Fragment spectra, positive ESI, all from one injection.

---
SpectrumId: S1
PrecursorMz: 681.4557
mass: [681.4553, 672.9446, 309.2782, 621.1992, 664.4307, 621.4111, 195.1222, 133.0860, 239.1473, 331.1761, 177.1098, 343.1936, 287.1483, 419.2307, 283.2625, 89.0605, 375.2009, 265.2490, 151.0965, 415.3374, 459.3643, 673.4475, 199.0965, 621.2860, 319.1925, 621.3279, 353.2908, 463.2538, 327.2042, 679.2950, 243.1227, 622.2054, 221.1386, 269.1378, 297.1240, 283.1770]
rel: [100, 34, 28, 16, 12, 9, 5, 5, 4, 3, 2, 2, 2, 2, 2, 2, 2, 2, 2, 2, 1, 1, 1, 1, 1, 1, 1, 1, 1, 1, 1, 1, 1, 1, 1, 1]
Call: Losses from the precursor: NH3 to 664.4307. By mass alone: 89.0605 C4H9O2+. Retention time: 109 s.

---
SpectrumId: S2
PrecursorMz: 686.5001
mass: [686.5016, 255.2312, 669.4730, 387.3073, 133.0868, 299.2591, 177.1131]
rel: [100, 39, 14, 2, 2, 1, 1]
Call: Tentatively CCCCCCCCCCCCCC(=O)OCCOCCOCCOCCOCCOCCOCCOCCOCCOCCO or a related isomer (C34H68O12, [M+NH4]+). Likely class: Fatty Acyls. Estimated probability 0.50. Retention time: 111 s.
Chance of each structure for C34H68O12 [M+NH4]+: CCCCCCCCCCCCCC(=O)OCCOCCOCCOCCOCCOCCOCCOCCOCCOCCO: 0.50; something else: 0.50
Annotated peaks: 133.0868 C6H13O3+; 255.2312 C16H31O2+; 686.5016 C34H72NO12+ (precursor)

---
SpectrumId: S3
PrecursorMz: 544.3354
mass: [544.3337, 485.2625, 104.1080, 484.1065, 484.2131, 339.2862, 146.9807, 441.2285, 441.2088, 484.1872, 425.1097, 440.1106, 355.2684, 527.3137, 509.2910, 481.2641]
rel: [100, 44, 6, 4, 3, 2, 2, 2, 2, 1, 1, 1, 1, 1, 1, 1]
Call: C26H52NNaO7P+; most likely C26H52NO7P as [M+Na]+. No structure assigned. Likely class: Glycerophospholipids. This scan alone may not settle the call. Estimated probability 0.91. Retention time: 116 s.
Annotated peaks: 104.1080 C5H14NO+; 146.9807 C2H5NaO4P+; 339.2862 C19H40NaO3+; 485.2625 C23H43NaO7P+ (C3H9N lost); 544.3337 C26H52NNaO7P+ (precursor)

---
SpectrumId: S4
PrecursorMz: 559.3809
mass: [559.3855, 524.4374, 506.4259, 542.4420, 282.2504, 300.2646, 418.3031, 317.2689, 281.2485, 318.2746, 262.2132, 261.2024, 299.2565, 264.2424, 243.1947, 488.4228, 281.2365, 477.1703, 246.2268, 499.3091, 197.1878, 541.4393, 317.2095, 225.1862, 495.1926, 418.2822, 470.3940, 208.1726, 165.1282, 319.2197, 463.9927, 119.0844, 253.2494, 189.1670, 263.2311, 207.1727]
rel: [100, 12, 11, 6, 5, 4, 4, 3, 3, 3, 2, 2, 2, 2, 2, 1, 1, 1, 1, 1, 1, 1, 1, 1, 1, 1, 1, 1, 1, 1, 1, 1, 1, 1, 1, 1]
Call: Tentative composition C28H56NaO9+. Another ion of the same compound would help confirm this. Retention time: 119 s.

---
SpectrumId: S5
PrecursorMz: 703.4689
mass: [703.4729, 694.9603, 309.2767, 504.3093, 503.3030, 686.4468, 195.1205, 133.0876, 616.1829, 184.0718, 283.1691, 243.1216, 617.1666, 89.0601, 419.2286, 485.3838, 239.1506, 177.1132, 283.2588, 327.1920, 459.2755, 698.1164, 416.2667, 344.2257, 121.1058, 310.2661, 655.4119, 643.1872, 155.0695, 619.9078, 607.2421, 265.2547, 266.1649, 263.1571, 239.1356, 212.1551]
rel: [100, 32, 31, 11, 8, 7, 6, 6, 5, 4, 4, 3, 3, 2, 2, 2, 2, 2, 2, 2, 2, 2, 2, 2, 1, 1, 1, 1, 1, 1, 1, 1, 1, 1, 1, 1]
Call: Losses from the precursor: NH3 to 686.4468. By mass alone: 89.0601 C4H9O2+. Retention time: 122 s.

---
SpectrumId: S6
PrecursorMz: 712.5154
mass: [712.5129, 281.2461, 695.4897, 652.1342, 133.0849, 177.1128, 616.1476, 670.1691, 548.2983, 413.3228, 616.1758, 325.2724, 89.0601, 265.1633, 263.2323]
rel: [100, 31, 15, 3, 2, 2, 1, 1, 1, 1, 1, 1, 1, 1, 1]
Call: Tentative formulas, best first: C43H70NO7+ 0.17. Losses from the precursor: NH3 to 695.4897. Retention time: 122 s.

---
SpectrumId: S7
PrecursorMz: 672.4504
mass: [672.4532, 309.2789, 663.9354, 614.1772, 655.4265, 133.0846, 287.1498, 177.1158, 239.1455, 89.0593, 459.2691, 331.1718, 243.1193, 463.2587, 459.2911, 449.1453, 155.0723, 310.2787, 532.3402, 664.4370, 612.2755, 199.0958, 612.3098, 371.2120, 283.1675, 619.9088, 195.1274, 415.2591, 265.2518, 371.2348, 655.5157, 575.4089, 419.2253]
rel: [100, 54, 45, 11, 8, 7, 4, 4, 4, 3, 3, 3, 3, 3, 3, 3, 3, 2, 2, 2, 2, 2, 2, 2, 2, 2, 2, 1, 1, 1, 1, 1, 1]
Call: Tentative composition C32H66NO13+. This spectrum alone may not be enough to confirm it. Retention time: 125 s.

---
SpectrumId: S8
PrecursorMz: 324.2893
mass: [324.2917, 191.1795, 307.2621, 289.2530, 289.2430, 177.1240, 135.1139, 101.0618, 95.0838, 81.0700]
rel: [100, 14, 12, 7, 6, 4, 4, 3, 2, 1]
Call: Tentatively the lipid FA 20:3 (C20H34O2, [M+NH4]+). Estimated probability 0.58. Retention time: 130 s.
Annotated peaks: 81.0700 C6H9+; 191.1795 C14H23+; 289.2530 C20H33O+ (H2O + NH3 lost); 307.2621 C20H35O2+ (NH3 lost); 324.2917 C20H38NO2+ (precursor)

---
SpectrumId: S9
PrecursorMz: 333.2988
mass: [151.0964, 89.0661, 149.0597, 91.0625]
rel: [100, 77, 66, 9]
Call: C19H41O4+; most likely C19H40O4 as [M+H]+. No structure assigned. Retention time: 133 s.

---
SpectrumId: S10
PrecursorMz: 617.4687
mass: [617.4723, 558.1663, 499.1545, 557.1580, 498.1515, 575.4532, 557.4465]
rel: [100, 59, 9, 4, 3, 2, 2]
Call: Ion formula C36H66NaO6+; adduct and structure open. Another ion of the same compound would help confirm this. Retention time: 135 s.

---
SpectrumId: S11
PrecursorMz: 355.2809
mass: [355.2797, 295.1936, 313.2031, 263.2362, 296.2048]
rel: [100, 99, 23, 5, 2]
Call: Ion formula C19H40NaO4+; adduct and structure open. Another ion of the same compound would help confirm this. Some main peaks are unassigned, so the spectrum may be mixed. Retention time: 138 s.

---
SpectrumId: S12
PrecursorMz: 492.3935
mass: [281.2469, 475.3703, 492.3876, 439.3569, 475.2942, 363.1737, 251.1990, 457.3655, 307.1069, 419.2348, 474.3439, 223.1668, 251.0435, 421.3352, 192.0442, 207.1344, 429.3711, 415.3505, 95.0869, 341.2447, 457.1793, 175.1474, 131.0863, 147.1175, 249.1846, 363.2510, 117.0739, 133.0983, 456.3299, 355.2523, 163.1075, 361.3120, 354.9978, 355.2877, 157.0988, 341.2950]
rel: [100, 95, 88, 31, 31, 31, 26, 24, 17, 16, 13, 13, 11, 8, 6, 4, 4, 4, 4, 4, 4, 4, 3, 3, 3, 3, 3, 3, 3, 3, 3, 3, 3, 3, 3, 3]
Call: Tentative formulas, best first: C32H50N3O+ 0.46. Losses from the precursor: NH3 to 475.3703. Retention time: 139 s.

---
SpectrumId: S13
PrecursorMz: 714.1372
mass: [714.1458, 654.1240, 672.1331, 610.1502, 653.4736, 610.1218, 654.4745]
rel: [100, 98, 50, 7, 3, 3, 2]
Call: Tentative formulas, best first: C31H28N3O17+ 0.08. Losses from the precursor: C2H2O to 672.1331, C2H4O2 to 654.1240. Retention time: 140 s.

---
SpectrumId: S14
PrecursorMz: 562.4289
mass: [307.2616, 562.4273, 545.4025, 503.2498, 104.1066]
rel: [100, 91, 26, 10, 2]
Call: Likely CCCCCC=CCC=CCCCCCCCC(=O)OCCOCCOCCOCCOCCOCCO or a close isomer (C30H56O8, [M+NH4]+). Likely class: Fatty Acyls. Estimated probability 0.71. Retention time: 147 s.
Chance of each structure for C30H56O8 [M+NH4]+: CCCCCC=CCC=CCCCCCCCC(=O)OCCOCCOCCOCCOCCOCCO: 0.71; something else: 0.29
Annotated peaks: 307.2616 C20H35O2+; 545.4025 C30H57O8+ (NH3 lost); 562.4273 C30H60NO8+ (precursor)

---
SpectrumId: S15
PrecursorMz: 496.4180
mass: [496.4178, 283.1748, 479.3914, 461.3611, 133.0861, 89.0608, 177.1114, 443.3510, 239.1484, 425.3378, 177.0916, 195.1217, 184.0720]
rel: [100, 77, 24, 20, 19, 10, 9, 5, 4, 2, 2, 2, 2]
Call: C26H58NO7+; most likely C26H54O7 as [M+NH4]+. No structure assigned. Estimated probability 0.84. Retention time: 149 s.
Chance of each structure for C26H54O7 [M+NH4]+: 3,6,9,12,15,18-Hexaoxadotriacontan-1-ol, CCCCCCCCCCCCCCOCCOCCOCCOCCOCCOCCO: 0.30; CCCCCCCCCCCCC(C)OCCOCCOCCOCCOCCOCCO (in silico): 0.07; something else: 0.63
Annotated peaks: 239.1484 C10H23O6+; 283.1748 C12H27O7+; 479.3914 C26H55O7+ (NH3 lost); 496.4178 C26H58NO7+ (precursor)

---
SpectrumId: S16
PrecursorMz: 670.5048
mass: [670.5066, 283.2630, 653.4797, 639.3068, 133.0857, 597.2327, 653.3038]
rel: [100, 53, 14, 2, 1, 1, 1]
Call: Tentatively CCCCCCCCCCCCCCCC(=O)OCCOCCOCCOCCOCCOCCOCCOCCOCCO or a related isomer (C34H68O11, [M+NH4]+). Likely class: Fatty Acyls. Estimated probability 0.68. Retention time: 159 s.
Chance of each structure for C34H68O11 [M+NH4]+: CCCCCCCCCCCCCCCC(=O)OCCOCCOCCOCCOCCOCCOCCOCCOCCO: 0.68; something else: 0.32
Annotated peaks: 283.2630 C18H35O2+; 653.4797 C34H69O11+ (NH3 lost); 670.5066 C34H72NO11+ (precursor)

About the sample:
Organism: Homo sapiens
Run details: clinical group: Coats disease
Dataset: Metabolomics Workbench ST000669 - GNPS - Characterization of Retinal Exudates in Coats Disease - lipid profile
Keywords: Metabolomics Workbench, ST000669, MS analysis
